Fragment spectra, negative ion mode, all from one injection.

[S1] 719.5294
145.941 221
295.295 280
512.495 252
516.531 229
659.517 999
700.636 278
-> Tentative composition C38H76N2O8P-. A better scan would help confirm this. The spectrum may be mixed. RT 5.5 min. CE 35.

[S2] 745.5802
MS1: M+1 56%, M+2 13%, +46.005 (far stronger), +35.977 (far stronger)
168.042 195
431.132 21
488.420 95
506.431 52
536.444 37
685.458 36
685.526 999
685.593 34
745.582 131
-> Tentative formulas, best first: C41H82N2O7P-, score 0.08. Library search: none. RT 5.4 min. CE 35.

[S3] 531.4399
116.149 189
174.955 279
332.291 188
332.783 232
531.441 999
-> Tentative composition C34H59O4-. A better scan would help confirm this. The spectrum may be mixed. RT 5.5 min. CE 35.

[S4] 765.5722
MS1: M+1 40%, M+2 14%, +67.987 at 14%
130.087 44 C6H12NO2-
165.004 21
168.113 73 C8H14N3O-
171.072 21
171.983 21
181.096 23
186.123 49 C8H16N3O2-
379.330 38
425.275 46 C21H37N4O5-
462.404 376 C28H52N3O2-
480.414 327 C28H54N3O3-
510.425 175
629.518 51
645.571 26
648.205 29
719.566 999 C41H75N4O6-
-> Tentative composition C42H77N4O8-. RT 5.5 min. CE 35.

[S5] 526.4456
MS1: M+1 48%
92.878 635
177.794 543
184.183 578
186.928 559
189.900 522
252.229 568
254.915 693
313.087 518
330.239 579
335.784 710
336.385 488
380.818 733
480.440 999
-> Tentative composition C31H60NO5-. A better scan would help confirm this. Much of the strong signal is not assigned to this ion. RT 5.6 min. CE 35.

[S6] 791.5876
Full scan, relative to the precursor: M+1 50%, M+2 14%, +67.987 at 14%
130.086 82 C6H12NO2-
168.113 99
186.124 70
199.180 34
243.170 28
312.264 34
336.325 49 C22H42NO-
405.347 40
425.275 70
488.420 444 C28H59NO3P-
506.431 416 C28H61NO4P-
536.441 175 C29H63NO5P-
745.582 999 C41H82N2O7P-
-> Tentative composition C42H84N2O9P-. A better scan would help confirm this. RT 5.6 min. CE 35.

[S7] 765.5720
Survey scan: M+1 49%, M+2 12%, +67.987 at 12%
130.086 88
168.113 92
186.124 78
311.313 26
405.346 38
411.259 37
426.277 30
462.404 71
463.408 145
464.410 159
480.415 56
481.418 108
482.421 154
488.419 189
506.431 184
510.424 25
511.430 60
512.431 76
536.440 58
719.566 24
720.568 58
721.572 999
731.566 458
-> Tentative composition C42H77N4O8-. A better scan would help confirm this. RT 5.4 min. CE 35.

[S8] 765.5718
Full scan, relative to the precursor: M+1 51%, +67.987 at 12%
130.086 62 C6H12NO2-
168.113 72 C8H14N3O-
186.124 56 C8H16N3O2-
199.180 29
310.310 42 C20H40NO-
312.264 28
379.331 39
425.275 64 C21H37N4O5-
462.405 357 C28H52N3O2-
480.415 330
510.426 187
719.567 999 C41H75N4O6-
-> Tentative composition C42H77N4O8-. RT 5.5 min. CE 35.

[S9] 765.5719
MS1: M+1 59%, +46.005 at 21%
103.123 55 C5H15N2-
112.856 52
129.026 62
130.087 66 C6H12NO2-
145.887 70
205.021 79 C4H5N4O6-
243.970 85
262.014 70
268.847 86
392.895 79
412.954 78
425.272 87
462.405 134 C28H52N3O2-
480.415 200
510.427 198
629.523 82
719.375 146
719.567 999 C41H75N4O6-
754.888 84
-> Tentative composition C42H77N4O8-. RT 5.6 min. CE 35.

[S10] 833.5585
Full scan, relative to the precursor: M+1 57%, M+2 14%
102.866 31
112.985 999 C2H2NaO4-
113.058 33
184.931 38
192.226 45
220.952 52
313.987 54
319.371 52
330.664 47
341.028 56
480.413 64
501.947 50
549.874 58
594.325 53
699.859 55
719.567 208
787.445 101
833.561 79 C43H78N4NaO10- (precursor)
-> Tentative composition C43H78N4NaO10-. Another ion of the same compound would help confirm this. RT 5.4 min. CE 35.

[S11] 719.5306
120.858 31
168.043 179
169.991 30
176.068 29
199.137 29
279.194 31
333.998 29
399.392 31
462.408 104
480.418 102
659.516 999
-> Tentative composition C38H76N2O8P-. A better scan would help confirm this. The spectrum may be mixed. RT 5.4 min. CE 35.

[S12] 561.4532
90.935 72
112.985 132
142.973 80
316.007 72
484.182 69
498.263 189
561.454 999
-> Tentative composition C35H61O5-. Another ion of the same compound would help confirm this. RT 5.5 min. CE 35.

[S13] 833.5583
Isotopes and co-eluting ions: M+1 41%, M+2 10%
91.979 42
104.877 66
105.955 55
112.985 999 C2H2NaO4-
180.941 82
228.760 79
266.184 93
409.965 91
581.386 95
647.771 111
719.564 151
748.590 100
819.413 109
-> Tentative composition C43H78N4NaO10-. Another ion of the same compound would help confirm this. RT 5.5 min. CE 35.

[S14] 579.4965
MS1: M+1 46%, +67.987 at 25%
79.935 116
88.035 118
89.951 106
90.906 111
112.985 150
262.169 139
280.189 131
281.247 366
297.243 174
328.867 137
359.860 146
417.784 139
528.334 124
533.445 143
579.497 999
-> Tentative composition C36H67O5-. A better scan would help confirm this. Much of the strong signal is not assigned to this ion. RT 5.5 min. CE 35.

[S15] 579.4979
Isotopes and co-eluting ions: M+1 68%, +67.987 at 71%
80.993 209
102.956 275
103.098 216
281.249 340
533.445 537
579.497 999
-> Tentative composition C36H67O5-. RT 5.5 min. CE 35.

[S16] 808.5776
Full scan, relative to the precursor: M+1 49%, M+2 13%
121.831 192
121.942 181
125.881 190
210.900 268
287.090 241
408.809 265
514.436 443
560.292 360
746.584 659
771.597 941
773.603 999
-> Tentative composition C42H83NO11P-. A better scan would help confirm this. Much of the strong signal is not assigned to this ion. RT 5.5 min. CE 35.

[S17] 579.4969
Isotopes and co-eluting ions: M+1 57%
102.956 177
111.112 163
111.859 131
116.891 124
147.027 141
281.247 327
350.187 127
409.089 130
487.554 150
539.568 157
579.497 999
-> Tentative composition C36H67O5-. A better scan would help confirm this. RT 5.6 min. CE 35.

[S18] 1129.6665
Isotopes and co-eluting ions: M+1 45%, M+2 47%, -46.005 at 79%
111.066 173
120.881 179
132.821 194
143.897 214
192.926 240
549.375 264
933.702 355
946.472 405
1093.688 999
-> Mass differences fit HCl to 1093.688. No formula scored well. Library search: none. RT 5.6 min. CE 35.

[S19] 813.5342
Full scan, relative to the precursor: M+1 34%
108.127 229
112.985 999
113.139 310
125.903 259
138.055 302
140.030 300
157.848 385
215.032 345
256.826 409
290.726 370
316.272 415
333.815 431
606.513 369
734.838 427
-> Tentative composition C41H79N2NaO10P-. Another ion of the same compound would help confirm this. Much of the strong signal is not assigned to this ion. RT 5.5 min. CE 35.

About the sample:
Organism: Homo sapiens
Instrument: Obitrap ID-X Tribrid
Time: 834 days post-mortem
Decomposition stage: Skeletonised
Material: tibial bone
Method: HILIC, negative ESI, metabolomics
Clinical group: deceased body donor
Title: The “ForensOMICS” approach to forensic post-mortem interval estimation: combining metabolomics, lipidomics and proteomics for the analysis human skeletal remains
